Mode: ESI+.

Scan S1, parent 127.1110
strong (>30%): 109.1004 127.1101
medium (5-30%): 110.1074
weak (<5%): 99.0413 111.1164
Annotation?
Ion C8H15O+, likely [M+H]+ of C8H14O; structure open. (p = 0.73). Observed at 1.9 min.
Peak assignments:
109.1004 = C8H13+
127.1101 = C8H15O+ precursor

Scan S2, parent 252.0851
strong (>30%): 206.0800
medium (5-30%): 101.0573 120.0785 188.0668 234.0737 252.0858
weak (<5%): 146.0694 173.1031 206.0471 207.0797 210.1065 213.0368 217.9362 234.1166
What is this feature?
[M+H]+ of C12H13NO5, probably n-carboxyacetyl-d-phenylalanine, O=C(O)CC(=O)NC(Cc1ccccc1)C(=O)O. Class: Carboxylic acids and derivatives. A better scan would help confirm this. (p = 0.70). Observed at 2.0 min.
Candidates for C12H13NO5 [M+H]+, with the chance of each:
n-carboxyacetyl-d-phenylalanine, O=C(O)CC(=O)NC(Cc1ccccc1)C(=O)O, p=70%
none of these, p=30%
Peak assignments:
206.0800 = C11H12NO3+
234.0737 = C12H12NO4+
252.0858 = C12H14NO5+ precursor

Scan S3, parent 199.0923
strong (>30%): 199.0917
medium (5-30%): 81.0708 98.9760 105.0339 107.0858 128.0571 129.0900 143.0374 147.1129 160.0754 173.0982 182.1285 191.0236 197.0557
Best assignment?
Ion formula probably C8H16NaO4+. This ion alone may not settle the call. Observed at 2.1 min.

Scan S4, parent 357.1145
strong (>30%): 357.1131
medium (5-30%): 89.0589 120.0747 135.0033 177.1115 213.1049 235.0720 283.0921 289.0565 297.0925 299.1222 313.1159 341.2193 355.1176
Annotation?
Composition C14H22NaO9+; not identified further. This ion alone may not settle the call. Observed at 2.0 min.

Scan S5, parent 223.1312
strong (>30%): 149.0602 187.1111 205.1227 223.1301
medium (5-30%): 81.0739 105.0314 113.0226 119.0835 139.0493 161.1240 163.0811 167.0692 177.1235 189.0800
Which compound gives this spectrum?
Precursor loses 2 H2O to 187.1111, C4H8 to 167.0692. Observed at 1.8 min.

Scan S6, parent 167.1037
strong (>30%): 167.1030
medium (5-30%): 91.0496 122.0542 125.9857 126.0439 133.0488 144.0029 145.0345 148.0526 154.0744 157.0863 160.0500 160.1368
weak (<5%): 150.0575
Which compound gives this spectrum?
Ion formula probably C6H11N6+. A better scan would help confirm this. Observed at 2.1 min.

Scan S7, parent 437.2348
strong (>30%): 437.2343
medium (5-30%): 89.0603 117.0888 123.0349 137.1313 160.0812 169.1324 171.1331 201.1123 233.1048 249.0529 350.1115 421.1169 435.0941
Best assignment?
Ion formula probably C18H38NaO10+. This ion alone may not settle the call. Observed at 2.0 min.

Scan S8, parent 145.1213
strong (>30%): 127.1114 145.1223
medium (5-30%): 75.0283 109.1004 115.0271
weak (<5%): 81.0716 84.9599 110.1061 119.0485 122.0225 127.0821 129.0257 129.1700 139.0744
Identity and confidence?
Ion C8H17O2+, likely [M+H]+ of C8H16O2; structure open. A better scan would help confirm this. (p = 0.90). Observed at 2.0 min.
Peak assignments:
109.1004 = C8H13+
127.1114 = C8H15O+
145.1223 = C8H17O2+ precursor

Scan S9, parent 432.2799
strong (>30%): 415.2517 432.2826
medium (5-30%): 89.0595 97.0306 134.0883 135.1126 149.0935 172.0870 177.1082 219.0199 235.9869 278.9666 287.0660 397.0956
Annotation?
[M+NH4]+ of C18H38O10, probably Nonaethylene glycol, OCCOCCOCCOCCOCCOCCOCCOCCOCCO. A better scan would help confirm this. (p = 0.81). Observed at 2.0 min.
Candidates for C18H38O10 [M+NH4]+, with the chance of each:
Nonaethylene glycol, OCCOCCOCCOCCOCCOCCOCCOCCOCCO, p=81%
none of these, p=19%
Peak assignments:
89.0595 = C4H9O2+ (piece *CCOCCO)
415.2517 = C18H39O10+
432.2826 = C18H42NO10+ precursor

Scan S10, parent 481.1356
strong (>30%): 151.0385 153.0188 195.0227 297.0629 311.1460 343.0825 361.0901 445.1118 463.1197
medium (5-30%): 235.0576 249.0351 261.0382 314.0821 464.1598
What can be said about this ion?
Precursor loses 2 H2O to 445.1118. Observed at 2.1 min.

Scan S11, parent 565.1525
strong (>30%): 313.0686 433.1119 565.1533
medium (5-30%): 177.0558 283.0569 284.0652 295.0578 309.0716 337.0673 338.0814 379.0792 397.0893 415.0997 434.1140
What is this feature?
Tentatively O=c1cc(-c2ccc(O)cc2)oc2c(C3OC(CO)C(O)C(O)C3OC3OC(CO)C(O)C3O)c(O)cc(O)c12 or a related isomer (C26H28O14, [M+H]+). (p = 0.52). Observed at 2.1 min.
Candidates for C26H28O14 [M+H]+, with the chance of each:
Isovitexin 2''-O-arabinoside, O=c1cc(-c2ccc(O)cc2)oc2cc(O)c(C3OC(CO)C(O)C(O)C3OC3OCC(O)C(O)C3O)c(O)c12, p=10%
O=c1cc(-c2ccc(O)cc2)oc2c(C3OC(CO)C(O)C(O)C3OC3OCC(O)C(O)C3O)c(O)cc(O)c12, p=6%
O=c1cc(-c2ccc(O)cc2)oc2c(C3OC(CO)C(O)C(O)C3OC3OC(CO)C(O)C3O)c(O)cc(O)c12, p=4%
none of these, p=80%
Peak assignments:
283.0569 = C16H11O5+
295.0578 = C17H11O5+
313.0686 = C17H13O6+
337.0673 = C19H13O6+
397.0893 = C21H17O8+
415.0997 = C21H19O9+
433.1119 = C21H21O10+
565.1533 = C26H29O14+ precursor

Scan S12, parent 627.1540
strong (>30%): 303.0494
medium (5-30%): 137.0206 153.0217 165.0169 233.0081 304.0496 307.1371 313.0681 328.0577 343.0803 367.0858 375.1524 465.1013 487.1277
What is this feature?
Tentatively O=c1c(O)c(-c2ccc(O)c(O)c2)oc2cc(OC3OC(CO)C(OC4OC(CO)C(O)C(O)C4O)C(O)C3O)cc(O)c12 or a related isomer (C27H30O17, [M+H]+). (p = 0.50). Observed at 2.1 min.
Peak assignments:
165.0169 = C8H5O4+
303.0494 = C15H11O7+
307.1371 = C13H23O8+
313.0681 = C17H13O6+
343.0803 = C18H15O7+
367.0858 = C13H19O12+
465.1013 = C21H21O12+

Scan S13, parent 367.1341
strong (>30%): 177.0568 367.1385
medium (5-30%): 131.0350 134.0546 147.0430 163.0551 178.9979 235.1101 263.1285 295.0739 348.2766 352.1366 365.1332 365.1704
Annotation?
Ion formula probably C16H24NaO8+. A better scan would help confirm this. Observed at 1.8 min.

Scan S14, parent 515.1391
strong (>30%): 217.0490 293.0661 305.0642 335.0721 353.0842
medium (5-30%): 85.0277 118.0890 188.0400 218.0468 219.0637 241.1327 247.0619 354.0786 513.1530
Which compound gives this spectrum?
Composition C22H27O14+; not identified further. A better scan would help confirm this. (p = 0.91). Observed at 1.8 min.
Peak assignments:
85.0277 = C4H5O2+
217.0490 = C12H9O4+
219.0637 = C12H11O4+
293.0661 = C14H13O7+
305.0642 = C15H13O7+
335.0721 = C16H15O8+
353.0842 = C16H17O9+

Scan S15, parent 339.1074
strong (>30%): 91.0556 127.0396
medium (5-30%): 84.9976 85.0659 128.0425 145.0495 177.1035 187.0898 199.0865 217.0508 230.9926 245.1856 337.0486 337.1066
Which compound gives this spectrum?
Ion formula probably C16H19O8+. A better scan would help confirm this. Observed at 2.2 min.

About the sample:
Source: Citrus sinensis
MS platform: maXis 4G
Sample: material: leaf; extract: ethanol (100%)
Dataset: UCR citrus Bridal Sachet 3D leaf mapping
